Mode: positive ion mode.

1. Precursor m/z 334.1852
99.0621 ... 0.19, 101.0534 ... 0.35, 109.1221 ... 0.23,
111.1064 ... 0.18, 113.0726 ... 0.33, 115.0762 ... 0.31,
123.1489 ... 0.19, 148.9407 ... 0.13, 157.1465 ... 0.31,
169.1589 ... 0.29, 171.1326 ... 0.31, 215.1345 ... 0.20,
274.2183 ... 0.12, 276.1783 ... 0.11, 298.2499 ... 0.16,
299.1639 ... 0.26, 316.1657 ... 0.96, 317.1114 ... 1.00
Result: Composition C15H28NO7+; not identified further. A better scan would help confirm this. Retention 6.3 min.

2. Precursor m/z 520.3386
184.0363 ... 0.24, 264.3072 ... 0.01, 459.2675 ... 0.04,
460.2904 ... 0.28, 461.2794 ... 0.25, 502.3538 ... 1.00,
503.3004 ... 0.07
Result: Composition C26H51NO7P+; not identified further. A better scan would help confirm this. Much of the strong signal is not assigned to this ion. Retention 7.2 min.

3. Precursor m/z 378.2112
95.0855 ... 0.28 C7H11+, 97.0643 ... 0.76 C6H9O+, 99.0435 ... 1.00 C5H7O2+,
101.0592 ... 0.47 C5H9O2+, 109.0644 ... 0.17 C7H9O+, 109.1004 ... 0.20 C8H13+,
113.0594 ... 0.28 C6H9O2+, 115.0745 ... 0.47 C6H11O2+, 121.1009 ... 0.19 C9H13+,
123.0803 ... 0.41 C8H11O+, 125.0596 ... 0.23 C7H9O2+, 131.0701 ... 0.42 C6H11O3+,
137.0959 ... 0.18 C9H13O+, 141.0909 ... 0.56 C8H13O2+, 142.0985 ... 0.37,
155.1071 ... 0.15 C9H15O2+, 162.1692 ... 0.13, 360.2823 ... 0.15
Result: Ion formula probably C17H32NO8+. A better scan would help confirm this. Estimated probability 0.74. Retention 7.0 min.

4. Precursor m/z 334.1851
95.0846 ... 0.21 C7H11+, 97.0644 ... 0.74 C6H9O+, 99.0436 ... 0.72 C5H7O2+,
101.0592 ... 0.53 C5H9O2+, 109.0637 ... 0.29 C7H9O+, 113.0593 ... 0.66 C6H9O2+,
115.0752 ... 0.43 C6H11O2+, 123.0801 ... 0.30 C8H11O+, 131.0698 ... 0.39 C6H11O3+,
135.1171 ... 0.20 C10H15+, 137.0960 ... 0.22 C9H13O+, 157.0839 ... 0.27,
169.0856 ... 0.37 C9H13O3+, 215.1274 ... 1.00 C11H19O4+, 241.2724 ... 0.42,
316.1866 ... 0.27, 316.2236 ... 0.23, 317.2833 ... 0.22
Result: C15H28NO7+; most likely C15H24O7 as [M+NH4]+. No structure assigned. A better scan would help confirm this. Estimated probability 0.75. Retention 7.1 min.

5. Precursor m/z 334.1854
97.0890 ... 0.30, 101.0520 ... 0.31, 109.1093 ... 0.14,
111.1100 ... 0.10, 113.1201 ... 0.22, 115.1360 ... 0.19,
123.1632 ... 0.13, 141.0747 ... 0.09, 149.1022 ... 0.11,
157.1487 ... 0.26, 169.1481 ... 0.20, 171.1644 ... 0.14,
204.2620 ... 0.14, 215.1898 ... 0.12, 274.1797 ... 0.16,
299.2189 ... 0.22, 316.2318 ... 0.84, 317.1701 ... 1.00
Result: Ion formula probably C15H28NO7+. A better scan would help confirm this. Retention 6.7 min.

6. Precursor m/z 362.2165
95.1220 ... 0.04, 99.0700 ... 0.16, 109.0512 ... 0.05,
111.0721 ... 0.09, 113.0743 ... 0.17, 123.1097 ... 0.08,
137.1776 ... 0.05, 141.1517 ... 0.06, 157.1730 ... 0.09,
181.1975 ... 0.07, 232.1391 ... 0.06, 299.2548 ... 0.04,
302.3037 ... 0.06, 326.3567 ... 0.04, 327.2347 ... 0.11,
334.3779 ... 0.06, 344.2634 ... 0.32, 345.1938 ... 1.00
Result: Composition C17H32NO7+; not identified further. A better scan would help confirm this. Retention 7.4 min.

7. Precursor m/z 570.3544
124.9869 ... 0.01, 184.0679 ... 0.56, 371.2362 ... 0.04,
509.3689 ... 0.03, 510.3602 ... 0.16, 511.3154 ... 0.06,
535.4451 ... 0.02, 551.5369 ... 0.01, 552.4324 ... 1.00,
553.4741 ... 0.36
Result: Ion formula probably C30H53NO7P+. A better scan would help confirm this. Much of the strong signal is not assigned to this ion. Retention 7.1 min.

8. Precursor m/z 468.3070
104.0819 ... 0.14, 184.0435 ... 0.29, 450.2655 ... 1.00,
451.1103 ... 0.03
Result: Composition C22H47NO7P+; not identified further. A better scan would help confirm this. Much of the strong signal is not assigned to this ion. Retention 6.3 min.

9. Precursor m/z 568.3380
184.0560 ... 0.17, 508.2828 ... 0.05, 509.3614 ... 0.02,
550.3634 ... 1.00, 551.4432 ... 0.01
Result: Composition C30H51NO7P+; not identified further. A better scan would help confirm this. Much of the strong signal is not assigned to this ion. Retention 6.7 min.

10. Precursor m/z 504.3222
95.0853 ... 0.07 C7H11+, 97.0642 ... 0.16 C6H9O+, 99.0437 ... 0.25,
99.0806 ... 0.06 C6H11O+, 101.0593 ... 0.12, 109.0647 ... 0.13 C7H9O+,
111.0435 ... 0.11, 111.0804 ... 0.15 C7H11O+, 113.0595 ... 0.12,
115.0751 ... 0.11, 123.0802 ... 0.19 C8H11O+, 133.0860 ... 0.07,
139.0765 ... 0.06, 163.0767 ... 0.07, 169.0851 ... 0.11,
375.1713 ... 1.00 C21H28O4P+, 431.2334 ... 0.55 C25H36O4P+ loss of C4H11N, 487.3037 ... 0.09
Result: Ion formula probably C29H47NO4P+. Estimated probability 0.59. Retention 6.2 min.
Chance of each structure for C29H43O4P [M+NH4]+: CC(C)(C)c1cc2c(c(C(C)(C)C)c1)OP(=O)(O)Oc1c(cc(C(C)(C)C)cc1C(C)(C)C)C2: 47%; not listed: 53%

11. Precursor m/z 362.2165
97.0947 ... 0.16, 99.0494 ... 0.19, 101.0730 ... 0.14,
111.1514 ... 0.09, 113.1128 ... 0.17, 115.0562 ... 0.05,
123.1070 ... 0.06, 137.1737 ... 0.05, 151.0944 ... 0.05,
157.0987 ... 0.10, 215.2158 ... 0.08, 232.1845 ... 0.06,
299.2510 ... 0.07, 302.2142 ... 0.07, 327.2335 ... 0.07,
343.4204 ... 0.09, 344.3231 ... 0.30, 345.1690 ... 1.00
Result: Composition C17H32NO7+; not identified further. A better scan would help confirm this. Retention 6.4 min.

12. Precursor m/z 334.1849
95.0855 ... 0.33 C7H11+, 97.0643 ... 1.00 C6H9O+, 99.0435 ... 0.83 C5H7O2+,
101.0593 ... 0.56 C5H9O2+, 109.0648 ... 0.41 C7H9O+, 113.0592 ... 0.66 C6H9O2+,
115.0749 ... 0.60 C6H11O2+, 123.0801 ... 0.32 C8H11O+, 127.0762 ... 0.26,
131.0697 ... 0.48 C6H11O3+, 137.0950 ... 0.36 C9H13O+, 157.0872 ... 0.25,
169.0852 ... 0.58 C9H13O3+, 215.1281 ... 0.83 C11H19O4+, 241.2729 ... 0.36,
264.1240 ... 0.40, 316.1873 ... 0.27, 316.2275 ... 0.26
Result: C15H28NO7+; most likely C15H24O7 as [M+NH4]+. No structure assigned. A better scan would help confirm this. Estimated probability 0.74. Retention 7.4 min.

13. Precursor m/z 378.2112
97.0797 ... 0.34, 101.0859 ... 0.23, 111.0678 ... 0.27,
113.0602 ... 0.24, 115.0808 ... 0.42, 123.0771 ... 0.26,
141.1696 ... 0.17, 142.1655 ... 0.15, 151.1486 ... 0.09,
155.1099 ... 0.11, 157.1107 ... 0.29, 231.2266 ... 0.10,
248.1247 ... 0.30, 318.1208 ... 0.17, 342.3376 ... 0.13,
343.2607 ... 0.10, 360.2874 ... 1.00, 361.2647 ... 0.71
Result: Ion formula probably C17H32NO8+. A better scan would help confirm this. Retention 7.0 min.

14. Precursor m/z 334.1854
95.0848 ... 0.20 C7H11+, 97.0643 ... 1.00 C6H9O+, 99.0435 ... 0.40 C5H7O2+,
101.0593 ... 0.61 C5H9O2+, 109.0632 ... 0.23, 111.0435 ... 0.21 C6H7O2+,
113.0593 ... 0.48 C6H9O2+, 115.0753 ... 0.50 C6H11O2+, 123.0803 ... 0.24 C8H11O+,
125.0598 ... 0.25 C7H9O2+, 127.0736 ... 0.22, 131.0702 ... 0.42 C6H11O3+,
137.0959 ... 0.18 C9H13O+, 157.0847 ... 0.23 C8H13O3+, 169.0857 ... 0.33 C9H13O3+,
215.1270 ... 0.59 C11H19O4+, 230.0869 ... 0.18, 316.1919 ... 0.25
Result: Ion formula probably C15H28NO7+. The call may need more than this one scan. Estimated probability 0.79. Retention 6.7 min.

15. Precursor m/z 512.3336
104.1068 ... 0.78 C5H14NO+, 124.9997 ... 0.02, 133.0859 ... 0.01,
184.0732 ... 1.00 C5H15NO4P+, 199.0369 ... 0.01, 258.1098 ... 0.04 C8H21NO6P+,
329.2684 ... 0.02, 494.3240 ... 0.12 C24H49NO7P+ loss of H2O, 512.3339 ... 0.52 precursor
Result: Tentatively the lipid LPC 16:0;O (C24H50NO8P, [M+H]+). Estimated probability 0.97. Retention 6.7 min.

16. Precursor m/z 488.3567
97.0640 ... 0.17 C6H9O+, 99.0438 ... 0.11 C5H7O2+, 104.1066 ... 0.10,
113.0594 ... 0.20 C6H9O2+, 121.0645 ... 0.41 C8H9O+, 123.0803 ... 0.18 C8H11O+,
133.0857 ... 1.00, 147.0799 ... 0.12 C10H11O+, 165.0906 ... 0.79 C10H13O2+,
169.0854 ... 0.12 C9H13O3+, 177.1120 ... 0.23, 209.1168 ... 0.31 C12H17O3+,
233.1893 ... 0.31 C16H25O+, 277.2158 ... 0.62, 315.1787 ... 0.09 C16H27O6+,
359.2052 ... 0.75 C18H31O7+, 376.1748 ... 0.15, 471.3312 ... 0.12 C26H47O7+ loss of NH3
Result: [M+NH4]+ of C26H46O7; best candidate, uncertain: CC(C)(C)CC(C)(C)c1ccc(OCCOCCOCCOCCOCCOCCO)cc1. Estimated probability 0.70. Retention 6.3 min.
Chance of each structure for C26H46O7 [M+NH4]+: CC(C)(C)CC(C)(C)c1ccc(OCCOCCOCCOCCOCCOCCO)cc1: 70%; not listed: 30%

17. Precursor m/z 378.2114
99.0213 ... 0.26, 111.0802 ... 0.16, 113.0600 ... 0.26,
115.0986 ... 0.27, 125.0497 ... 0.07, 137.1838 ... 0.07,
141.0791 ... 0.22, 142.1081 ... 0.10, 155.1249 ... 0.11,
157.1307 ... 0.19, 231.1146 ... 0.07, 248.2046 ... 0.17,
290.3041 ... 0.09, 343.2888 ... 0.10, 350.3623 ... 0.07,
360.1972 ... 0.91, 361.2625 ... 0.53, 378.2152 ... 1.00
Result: Fragments with one fitting formula: 142.1081 C5H12N5+, 113.0600 C6H9O2+, 111.0802 C7H11O+. Retention 6.5 min.

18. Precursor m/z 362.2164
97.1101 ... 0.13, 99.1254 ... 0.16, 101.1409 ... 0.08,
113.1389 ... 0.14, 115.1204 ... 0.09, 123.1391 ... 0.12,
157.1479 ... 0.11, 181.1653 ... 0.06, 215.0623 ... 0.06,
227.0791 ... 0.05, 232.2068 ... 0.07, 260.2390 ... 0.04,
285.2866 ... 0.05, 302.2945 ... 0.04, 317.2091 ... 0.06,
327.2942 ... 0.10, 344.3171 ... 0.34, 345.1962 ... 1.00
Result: Composition C17H32NO7+; not identified further. A better scan would help confirm this. Retention 7.3 min.

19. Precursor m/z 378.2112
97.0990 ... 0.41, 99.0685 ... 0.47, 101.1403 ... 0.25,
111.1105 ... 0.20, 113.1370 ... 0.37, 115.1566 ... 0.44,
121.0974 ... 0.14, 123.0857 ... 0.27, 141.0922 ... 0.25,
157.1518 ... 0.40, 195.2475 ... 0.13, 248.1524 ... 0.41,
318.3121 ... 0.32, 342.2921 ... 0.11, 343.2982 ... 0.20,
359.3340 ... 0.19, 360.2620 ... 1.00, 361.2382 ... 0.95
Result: Fragments with one fitting formula: 121.0974 C4H13N2O2+. Retention 7.3 min.

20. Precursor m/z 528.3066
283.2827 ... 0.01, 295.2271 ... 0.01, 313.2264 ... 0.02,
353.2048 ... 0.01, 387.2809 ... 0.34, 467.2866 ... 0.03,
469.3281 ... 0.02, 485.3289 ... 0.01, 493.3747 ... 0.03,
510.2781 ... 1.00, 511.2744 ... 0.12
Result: Ion formula probably C27H47NO7P+. Retention 7.2 min.

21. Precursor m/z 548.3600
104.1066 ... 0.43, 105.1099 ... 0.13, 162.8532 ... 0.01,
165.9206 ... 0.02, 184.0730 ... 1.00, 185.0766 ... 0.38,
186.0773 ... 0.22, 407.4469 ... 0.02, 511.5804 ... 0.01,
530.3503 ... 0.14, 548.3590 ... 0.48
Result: Tentatively the lipid LPC 20:3 (C28H52NO7P, [M+H]+). The selected precursor is its M+2 isotope peak. Estimated probability 0.59. Retention 7.3 min.

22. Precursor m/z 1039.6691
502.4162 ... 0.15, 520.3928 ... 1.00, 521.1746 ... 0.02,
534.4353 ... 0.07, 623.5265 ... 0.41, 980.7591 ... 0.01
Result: Ion formula probably C52H101N2O14P2+. A better scan would help confirm this. Much of the strong signal is not assigned to this ion. Retention 6.9 min.

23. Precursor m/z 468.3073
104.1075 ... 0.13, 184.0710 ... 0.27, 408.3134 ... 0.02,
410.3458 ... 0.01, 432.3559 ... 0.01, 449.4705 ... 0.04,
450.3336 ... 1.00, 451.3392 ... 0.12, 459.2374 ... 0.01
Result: Composition C22H47NO7P+; not identified further. A better scan would help confirm this. Much of the strong signal is not assigned to this ion. Retention 6.4 min.

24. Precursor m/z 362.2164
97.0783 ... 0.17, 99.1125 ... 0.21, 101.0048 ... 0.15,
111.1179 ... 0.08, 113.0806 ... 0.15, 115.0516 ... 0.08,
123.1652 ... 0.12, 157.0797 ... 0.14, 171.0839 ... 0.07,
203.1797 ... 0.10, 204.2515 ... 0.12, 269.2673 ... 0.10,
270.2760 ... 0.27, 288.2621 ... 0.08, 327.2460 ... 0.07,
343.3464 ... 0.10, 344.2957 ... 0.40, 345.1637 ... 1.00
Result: Composition C17H32NO7+; not identified further. A better scan would help confirm this. Retention 6.7 min.

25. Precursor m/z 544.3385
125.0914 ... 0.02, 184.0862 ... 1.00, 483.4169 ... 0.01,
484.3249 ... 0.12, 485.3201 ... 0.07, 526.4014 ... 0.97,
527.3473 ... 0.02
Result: Composition C28H51NO7P+; not identified further. A better scan would help confirm this. Retention 6.7 min.

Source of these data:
Instrument: LTQ Velos ETD
Run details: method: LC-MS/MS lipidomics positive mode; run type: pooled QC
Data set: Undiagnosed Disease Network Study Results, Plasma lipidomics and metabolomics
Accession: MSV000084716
